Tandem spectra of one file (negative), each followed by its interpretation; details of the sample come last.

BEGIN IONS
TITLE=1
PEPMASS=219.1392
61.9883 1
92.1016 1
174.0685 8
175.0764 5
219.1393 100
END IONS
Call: Likely formula C14H20O2 ([M-H]-, ion C14H19O2-). Collision energy 27.5.

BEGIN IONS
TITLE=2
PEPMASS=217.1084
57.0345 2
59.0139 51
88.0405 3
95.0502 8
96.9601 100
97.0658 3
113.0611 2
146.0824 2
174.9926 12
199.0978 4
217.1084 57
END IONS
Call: Ion formula C10H17O5-; adduct and structure open. Collision energy 27.5.

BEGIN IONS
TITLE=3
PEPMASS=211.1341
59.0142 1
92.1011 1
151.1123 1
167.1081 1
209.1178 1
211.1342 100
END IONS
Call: Ion formula C12H19O3-; adduct and structure open. Estimated probability 0.99. Collision energy 27.5.
Peaks:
  m/z 211.1342 C12H19O3- precursor
  m/z 167.1081 C10H15O2- loss of C2H4O
  m/z 151.1123 C10H15O- loss of C2H4O2
  m/z 59.0142 C2H3O2-

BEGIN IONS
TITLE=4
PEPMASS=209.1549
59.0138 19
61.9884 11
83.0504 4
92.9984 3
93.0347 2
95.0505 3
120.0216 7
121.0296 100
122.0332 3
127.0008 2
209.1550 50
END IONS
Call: Best ion formula, uncertain: C13H21O2-. Much of the strong signal is not assigned to this ion. Collision energy 27.5.

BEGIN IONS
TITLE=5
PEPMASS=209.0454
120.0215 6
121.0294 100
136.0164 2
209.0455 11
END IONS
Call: [M-H]- of C10H10O5; best candidate, uncertain: 4-[(2-hydroxyethoxy)carbonyl]benzoic acid, O=C(O)c1ccc(C(=O)OCCO)cc1. Likely class: Benzene and substituted derivatives. Estimated probability 0.51. Collision energy 27.5.
Chance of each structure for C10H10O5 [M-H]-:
  4-[(2-hydroxyethoxy)carbonyl]benzoic acid, O=C(O)c1ccc(C(=O)OCCO)cc1, p=51%
  other, p=49%
Peaks:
  m/z 209.0455 C10H9O5- precursor
  m/z 121.0294 C7H5O2- loss of C3H4O3

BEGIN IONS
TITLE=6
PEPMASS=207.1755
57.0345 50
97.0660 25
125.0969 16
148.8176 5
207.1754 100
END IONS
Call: Likely formula C14H24O ([M-H]-, ion C14H23O-). Estimated probability 0.86. Collision energy 27.5.
Peaks:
  m/z 207.1754 C14H23O- precursor
  m/z 125.0969 C8H13O- loss of C6H10
  m/z 97.0660 C6H9O-
  m/z 57.0345 C3H5O-

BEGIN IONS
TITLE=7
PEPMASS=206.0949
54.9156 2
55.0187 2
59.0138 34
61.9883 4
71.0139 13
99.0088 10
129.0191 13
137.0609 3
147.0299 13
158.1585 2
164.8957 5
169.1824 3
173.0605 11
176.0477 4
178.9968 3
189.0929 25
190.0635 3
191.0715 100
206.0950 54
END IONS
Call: Small ions: 71.0139 C3H3O2-, 59.0138 C2H3O2-. Collision energy 27.5.

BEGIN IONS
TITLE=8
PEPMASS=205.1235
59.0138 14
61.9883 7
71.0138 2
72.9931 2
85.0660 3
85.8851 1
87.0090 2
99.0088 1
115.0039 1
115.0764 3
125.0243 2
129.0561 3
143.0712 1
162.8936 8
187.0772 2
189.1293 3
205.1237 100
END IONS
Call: Best ion formula, uncertain: C13H17O2-. Collision energy 27.5.

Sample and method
Source given for the study: Illicium henryi
MS platform: Q Exactive
Data set: Reference metabolome of Illicium henryi, several tissues, redundant spectra removed
